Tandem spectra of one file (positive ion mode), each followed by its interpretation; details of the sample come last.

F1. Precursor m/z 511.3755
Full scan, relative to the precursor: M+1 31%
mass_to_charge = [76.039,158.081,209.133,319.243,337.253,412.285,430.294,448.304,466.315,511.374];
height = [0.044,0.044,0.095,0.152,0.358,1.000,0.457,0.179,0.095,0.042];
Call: Ion C28H51N2O6+, likely [M+NH4]+ of C28H47NO6; structure open. Eluted at 6.9 min. Collision energy 30.

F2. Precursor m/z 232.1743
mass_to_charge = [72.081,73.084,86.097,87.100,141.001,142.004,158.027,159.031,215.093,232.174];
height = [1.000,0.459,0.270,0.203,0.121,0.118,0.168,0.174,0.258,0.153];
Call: By mass alone: 86.097 C5H12N+, 72.081 C4H10N+. No confident formula. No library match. The spectrum may be mixed. Eluted at 6.8 min. Collision energy 30.

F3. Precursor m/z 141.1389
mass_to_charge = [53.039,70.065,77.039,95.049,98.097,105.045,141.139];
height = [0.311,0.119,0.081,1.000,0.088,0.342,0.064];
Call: Ion C8H17N2+, likely [M+H]+ of C8H16N2; structure open. Some main peaks are unassigned, so the spectrum may be mixed. The spectrum may be mixed. Eluted at 7.1 min. Collision energy 30.

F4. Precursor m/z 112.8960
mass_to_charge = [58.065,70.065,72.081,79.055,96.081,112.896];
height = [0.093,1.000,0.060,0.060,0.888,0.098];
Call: No confident formula. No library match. The spectrum may be mixed. Eluted at 7.1 min. Collision energy 30.

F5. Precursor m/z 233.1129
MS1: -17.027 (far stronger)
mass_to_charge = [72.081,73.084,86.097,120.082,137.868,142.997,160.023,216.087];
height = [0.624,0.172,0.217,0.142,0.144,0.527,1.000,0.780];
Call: Neutral losses: NH3 to 216.087. By mass alone: 86.097 C5H12N+, 72.081 C4H10N+. No confident formula. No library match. Eluted at 6.8 min. Collision energy 30.

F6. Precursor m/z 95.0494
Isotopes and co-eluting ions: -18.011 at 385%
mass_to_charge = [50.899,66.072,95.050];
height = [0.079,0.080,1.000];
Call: Composition C6H7O+; not identified further. This scan alone may not settle the call. Eluted at 6.8 min. Collision energy 30.

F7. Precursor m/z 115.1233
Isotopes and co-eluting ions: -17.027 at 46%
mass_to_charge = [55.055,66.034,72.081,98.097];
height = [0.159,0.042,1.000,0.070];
assignment = ["C4H7+ (loss of C2H8N2)","","C4H10N+ (loss of C2H5N)","C6H12N+ (loss of NH3)"]
Call: Ion C6H15N2+, likely [M+H]+ of C6H14N2; structure open. Estimated probability 0.74. Eluted at 6.9 min. Collision energy 30.
Structure candidates for C6H14N2 [M+H]+, most likely first: 2,4,5-trimethylimidazolidine, CC1NC(C)C(C)N1 4%; 2-methyl-1,3-diazepane, CC1NCCCCN1 4%; N'-ethenylbutane-1,4-diamine, C=CNCCCCN 4%; 2-(aziridin-1-yl)-2-methylpropan-1-amine, CC(C)(CN)N1CC1 3%; something else 85%

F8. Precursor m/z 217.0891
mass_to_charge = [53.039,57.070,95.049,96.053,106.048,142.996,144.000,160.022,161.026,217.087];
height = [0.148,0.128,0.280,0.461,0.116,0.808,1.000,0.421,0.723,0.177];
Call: Likely magnesium adduct ion: MgC4H16N3O4Na+. Estimated probability 0.55. Eluted at 6.9 min. Collision energy 30.

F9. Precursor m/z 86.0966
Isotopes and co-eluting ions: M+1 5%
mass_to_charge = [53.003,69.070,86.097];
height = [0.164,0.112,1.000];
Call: Composition C5H12N+; not identified further. Eluted at 7.1 min. Collision energy 30.

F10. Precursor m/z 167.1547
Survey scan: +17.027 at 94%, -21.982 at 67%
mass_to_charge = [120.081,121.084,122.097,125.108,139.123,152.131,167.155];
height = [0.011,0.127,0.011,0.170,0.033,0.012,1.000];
assignment = ["","","C8H12N+ (loss of C2H7N)","C7H13N2+ (loss of C3H6)","C8H15N2+ (loss of C2H4)","","precursor"]
Call: Composition C10H19N2+; not identified further. This scan alone may not settle the call. Estimated probability 0.98. Eluted at 7.1 min. Collision energy 30.

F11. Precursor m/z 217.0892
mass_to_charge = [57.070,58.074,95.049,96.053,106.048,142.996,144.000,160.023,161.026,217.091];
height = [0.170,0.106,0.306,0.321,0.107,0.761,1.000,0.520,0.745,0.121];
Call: Likely magnesium adduct ion: MgC4H16N3O4Na+. Estimated probability 0.55. Eluted at 7.1 min. Collision energy 30.

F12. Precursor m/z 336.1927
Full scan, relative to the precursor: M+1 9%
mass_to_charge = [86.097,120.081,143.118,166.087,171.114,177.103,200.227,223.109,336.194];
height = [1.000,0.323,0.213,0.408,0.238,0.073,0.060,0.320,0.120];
assignment = ["C5H12N+","C8H10N+","C7H15N2O+","C9H12NO2+","C8H15N2O2+","C10H13N2O+","","C11H15N2O3+","precursor"]
Call: [M+H]+ of C17H25N3O4; a weak lead is Ile-Gly-Phe, CCC(C)C(N)C(=O)NCC(=O)NC(Cc1ccccc1)C(=O)O or something close to it. Class: Polypeptides. Estimated probability 0.59. Eluted at 6.9 min. Collision energy 30.
Structure candidates for C17H25N3O4 [M+H]+, most likely first: Ile-Gly-Phe, CCC(C)C(N)C(=O)NCC(=O)NC(Cc1ccccc1)C(=O)O 59%; Leu-Gly-Phe, CC(C)CC(N)C(=O)NCC(=O)NC(Cc1ccccc1)C(=O)O 15%; something else 26%

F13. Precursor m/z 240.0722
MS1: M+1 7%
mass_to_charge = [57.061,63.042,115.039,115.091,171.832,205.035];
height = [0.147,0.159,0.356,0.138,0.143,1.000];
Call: Neutral losses: H2O + NH3 to 205.035. No confident formula. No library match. Eluted at 6.9 min. Collision energy 30.

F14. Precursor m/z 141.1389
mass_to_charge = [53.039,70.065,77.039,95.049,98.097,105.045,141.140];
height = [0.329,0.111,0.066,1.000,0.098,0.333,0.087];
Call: Ion C8H17N2+, likely [M+H]+ of C8H16N2; structure open. Some main peaks are unassigned, so the spectrum may be mixed. The spectrum may be mixed. Eluted at 7.1 min. Collision energy 30.

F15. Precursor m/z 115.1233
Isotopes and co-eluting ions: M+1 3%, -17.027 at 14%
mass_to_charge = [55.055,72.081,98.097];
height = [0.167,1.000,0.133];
assignment = ["C4H7+ (loss of C2H8N2)","C4H10N+ (loss of C2H5N)","C6H12N+ (loss of NH3)"]
Call: Ion C6H15N2+, likely [M+H]+ of C6H14N2; structure open. Estimated probability 0.74. Eluted at 7.1 min. Collision energy 30.
Structure candidates for C6H14N2 [M+H]+, most likely first: 2,4,5-trimethylimidazolidine, CC1NC(C)C(C)N1 4%; 2-methyl-1,3-diazepane, CC1NCCCCN1 4%; N'-ethenylbutane-1,4-diamine, C=CNCCCCN 4%; 2-(aziridin-1-yl)-2-methylpropan-1-amine, CC(C)(CN)N1CC1 3%; something else 85%

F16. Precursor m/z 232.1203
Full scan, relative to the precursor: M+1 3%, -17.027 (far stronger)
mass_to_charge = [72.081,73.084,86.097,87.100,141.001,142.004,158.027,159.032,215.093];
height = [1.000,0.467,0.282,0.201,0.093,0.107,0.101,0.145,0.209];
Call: Neutral losses: NH3 to 215.093. By mass alone: 86.097 C5H12N+, 72.081 C4H10N+. No confident formula. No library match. Eluted at 6.8 min. Collision energy 30.

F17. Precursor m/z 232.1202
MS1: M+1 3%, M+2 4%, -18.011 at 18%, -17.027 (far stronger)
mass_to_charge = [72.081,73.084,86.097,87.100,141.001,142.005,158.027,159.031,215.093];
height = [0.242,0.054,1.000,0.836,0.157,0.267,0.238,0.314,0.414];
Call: Neutral losses: NH3 to 215.093. By mass alone: 86.097 C5H12N+, 72.081 C4H10N+. No confident formula. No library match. Eluted at 6.9 min. Collision energy 30.

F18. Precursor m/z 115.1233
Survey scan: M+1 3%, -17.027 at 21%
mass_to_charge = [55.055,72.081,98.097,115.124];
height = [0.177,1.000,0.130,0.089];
assignment = ["C4H7+ (loss of C2H8N2)","C4H10N+ (loss of C2H5N)","C6H12N+ (loss of NH3)","precursor"]
Call: Ion C6H15N2+, likely [M+H]+ of C6H14N2; structure open. Estimated probability 0.74. Eluted at 7.1 min. Collision energy 30.
Structure candidates for C6H14N2 [M+H]+, most likely first: 2,4,5-trimethylimidazolidine, CC1NC(C)C(C)N1 4%; 2-methyl-1,3-diazepane, CC1NCCCCN1 4%; N'-ethenylbutane-1,4-diamine, C=CNCCCCN 4%; 2-(aziridin-1-yl)-2-methylpropan-1-amine, CC(C)(CN)N1CC1 3%; something else 85%

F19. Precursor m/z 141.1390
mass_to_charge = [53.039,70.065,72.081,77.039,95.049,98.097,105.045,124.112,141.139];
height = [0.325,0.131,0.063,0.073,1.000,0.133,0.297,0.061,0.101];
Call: Ion C8H17N2+, likely [M+H]+ of C8H16N2; structure open. Some main peaks are unassigned, so the spectrum may be mixed. The spectrum may be mixed. Eluted at 7.2 min. Collision energy 30.

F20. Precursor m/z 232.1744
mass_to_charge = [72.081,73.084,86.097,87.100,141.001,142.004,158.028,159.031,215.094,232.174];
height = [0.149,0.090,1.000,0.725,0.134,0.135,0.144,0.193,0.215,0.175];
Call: By mass alone: 86.097 C5H12N+, 72.081 C4H10N+. No confident formula. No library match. The spectrum may be mixed. Eluted at 6.9 min. Collision energy 30.

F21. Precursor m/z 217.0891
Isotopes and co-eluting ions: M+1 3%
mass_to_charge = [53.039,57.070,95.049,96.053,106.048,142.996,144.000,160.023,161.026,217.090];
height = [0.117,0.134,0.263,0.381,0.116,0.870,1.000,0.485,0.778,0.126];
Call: Likely magnesium adduct ion: MgC4H16N3O4Na+. Estimated probability 0.55. Eluted at 7.0 min. Collision energy 30.

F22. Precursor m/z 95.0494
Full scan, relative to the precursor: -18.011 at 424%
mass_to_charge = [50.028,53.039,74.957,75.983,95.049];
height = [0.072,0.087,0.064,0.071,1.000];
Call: Tentative composition C6H7O+. Eluted at 6.9 min. Collision energy 30.

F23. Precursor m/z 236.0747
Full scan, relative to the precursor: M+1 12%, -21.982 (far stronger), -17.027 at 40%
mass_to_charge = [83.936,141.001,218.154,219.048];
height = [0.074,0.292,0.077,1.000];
assignment = ["","C6H5O2S+ (loss of C6H9N)","","C12H11O2S+ (loss of NH3)"]
Call: Tentative composition C12H14NO2S+. Estimated probability 0.88. Eluted at 7.1 min. Collision energy 30.

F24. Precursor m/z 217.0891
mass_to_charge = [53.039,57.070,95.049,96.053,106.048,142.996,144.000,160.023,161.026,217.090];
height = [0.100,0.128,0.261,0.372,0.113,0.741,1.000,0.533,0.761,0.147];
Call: Likely magnesium adduct ion: MgC4H16N3O4Na+. Estimated probability 0.55. Eluted at 7.1 min. Collision energy 30.

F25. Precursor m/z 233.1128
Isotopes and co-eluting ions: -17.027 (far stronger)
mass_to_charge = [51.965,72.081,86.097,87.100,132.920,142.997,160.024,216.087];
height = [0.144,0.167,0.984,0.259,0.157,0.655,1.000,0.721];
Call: Neutral losses: NH3 to 216.087. By mass alone: 86.097 C5H12N+, 72.081 C4H10N+. No confident formula. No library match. Eluted at 6.9 min. Collision energy 30.

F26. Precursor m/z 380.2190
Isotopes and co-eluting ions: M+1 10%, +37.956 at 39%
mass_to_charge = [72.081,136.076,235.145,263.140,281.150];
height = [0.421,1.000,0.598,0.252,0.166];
assignment = ["C4H10N+","C8H10NO+","C13H19N2O2+","C14H19N2O3+","C14H21N2O4+ (loss of C5H9NO)"]
Call: [M+H]+ of C19H29N3O5; a weak lead is Val-tyr-val, CC(C)C(N)C(=O)NC(Cc1ccc(O)cc1)C(=O)NC(C(=O)O)C(C)C or something close to it. Estimated probability 0.60. Eluted at 7.0 min. Collision energy 30.
Structure candidates for C19H29N3O5 [M+H]+, most likely first: Val-tyr-val, CC(C)C(N)C(=O)NC(Cc1ccc(O)cc1)C(=O)NC(C(=O)O)C(C)C 60%; Tyr-Val-Val, CC(C)C(NC(=O)C(NC(=O)C(N)Cc1ccc(O)cc1)C(C)C)C(=O)O 3%; something else 37%

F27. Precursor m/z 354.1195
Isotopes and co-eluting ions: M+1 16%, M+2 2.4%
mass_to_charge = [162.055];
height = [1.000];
assignment = ["C9H8NO2+"]
Call: [M+H]+ of C16H19NO8; a weak lead is Nc1cc(C=CC(=O)OC2CC(O)(C(=O)O)CC(O)C2O)ccc1O or something close to it. Class: Organooxygen compounds. Estimated probability 0.51. Eluted at 6.9 min. Collision energy 30.
Structure candidates for C16H19NO8 [M+H]+, most likely first: Nc1cc(C=CC(=O)OC2CC(O)(C(=O)O)CC(O)C2O)ccc1O 16%; Nc1ccc(C=CC(=O)OC2CC(O)(C(=O)O)CC(O)C2O)cc1O 8%; something else 76%

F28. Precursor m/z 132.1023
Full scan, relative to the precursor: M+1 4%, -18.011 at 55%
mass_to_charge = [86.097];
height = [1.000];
assignment = ["C5H12N+ (loss of CH2O2)"]
Call: Ion C6H14NO2+, likely [M+H]+ of C6H13NO2; structure open. Class: Carboxylic acids and derivatives. This scan alone may not settle the call. Estimated probability 0.73. Eluted at 7.1 min. Collision energy 30.
Structure candidates for C6H13NO2 [M+H]+, most likely first: Leucine, CC(C)CC(N)C(=O)O 25%; Isoleucine, CCC(C)C(N)C(=O)O 5%; something else 70%

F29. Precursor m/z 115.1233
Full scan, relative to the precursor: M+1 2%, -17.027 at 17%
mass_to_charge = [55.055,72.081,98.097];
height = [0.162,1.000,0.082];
assignment = ["C4H7+ (loss of C2H8N2)","C4H10N+ (loss of C2H5N)","C6H12N+ (loss of NH3)"]
Call: Ion C6H15N2+, likely [M+H]+ of C6H14N2; structure open. Estimated probability 0.74. Eluted at 6.9 min. Collision energy 30.
Structure candidates for C6H14N2 [M+H]+, most likely first: 2,4,5-trimethylimidazolidine, CC1NC(C)C(C)N1 4%; 2-methyl-1,3-diazepane, CC1NCCCCN1 4%; N'-ethenylbutane-1,4-diamine, C=CNCCCCN 4%; 2-(aziridin-1-yl)-2-methylpropan-1-amine, CC(C)(CN)N1CC1 3%; something else 85%

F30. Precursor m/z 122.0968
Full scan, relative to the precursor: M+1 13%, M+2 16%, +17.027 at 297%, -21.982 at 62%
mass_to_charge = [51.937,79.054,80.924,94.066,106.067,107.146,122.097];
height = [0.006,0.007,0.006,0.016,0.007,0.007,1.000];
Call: Composition C8H12N+; not identified further. This scan alone may not settle the call. Eluted at 6.9 min. Collision energy 30.

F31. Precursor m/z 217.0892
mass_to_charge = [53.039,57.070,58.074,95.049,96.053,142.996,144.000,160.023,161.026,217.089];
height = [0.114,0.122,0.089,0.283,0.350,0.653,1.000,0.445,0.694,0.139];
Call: Likely magnesium adduct ion: MgC4H16N3O4Na+. Estimated probability 0.55. Eluted at 7.2 min. Collision energy 30.

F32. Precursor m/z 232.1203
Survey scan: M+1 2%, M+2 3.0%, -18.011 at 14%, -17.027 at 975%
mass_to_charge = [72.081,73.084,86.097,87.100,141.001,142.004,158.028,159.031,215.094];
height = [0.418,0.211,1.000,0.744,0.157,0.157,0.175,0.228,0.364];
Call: Neutral losses: NH3 to 215.094. By mass alone: 86.097 C5H12N+, 72.081 C4H10N+. No confident formula. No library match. Eluted at 6.9 min. Collision energy 30.

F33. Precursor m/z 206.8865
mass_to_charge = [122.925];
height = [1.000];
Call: Likely inorganic or metal-containing ion. Estimated probability 0.65. Eluted at 7.1 min. Collision energy 30.

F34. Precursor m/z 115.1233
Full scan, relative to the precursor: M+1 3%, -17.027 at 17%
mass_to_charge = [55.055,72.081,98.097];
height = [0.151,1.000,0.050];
assignment = ["C4H7+ (loss of C2H8N2)","C4H10N+ (loss of C2H5N)","C6H12N+ (loss of NH3)"]
Call: Ion C6H15N2+, likely [M+H]+ of C6H14N2; structure open. Estimated probability 0.74. Eluted at 6.8 min. Collision energy 30.
Structure candidates for C6H14N2 [M+H]+, most likely first: 2,4,5-trimethylimidazolidine, CC1NC(C)C(C)N1 4%; 2-methyl-1,3-diazepane, CC1NCCCCN1 4%; N'-ethenylbutane-1,4-diamine, C=CNCCCCN 4%; 2-(aziridin-1-yl)-2-methylpropan-1-amine, CC(C)(CN)N1CC1 3%; something else 85%

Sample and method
Sample origin: Homo sapiens
Mass spectrometer: Thermo Q Exactive Plus Orbitrap
Study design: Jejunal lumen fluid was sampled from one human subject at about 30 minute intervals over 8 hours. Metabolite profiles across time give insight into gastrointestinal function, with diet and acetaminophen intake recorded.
This injection: time: time point 4; material: jejunum lumen supernatant; method: HILIC, positive mode; factor: Time point 4
Study: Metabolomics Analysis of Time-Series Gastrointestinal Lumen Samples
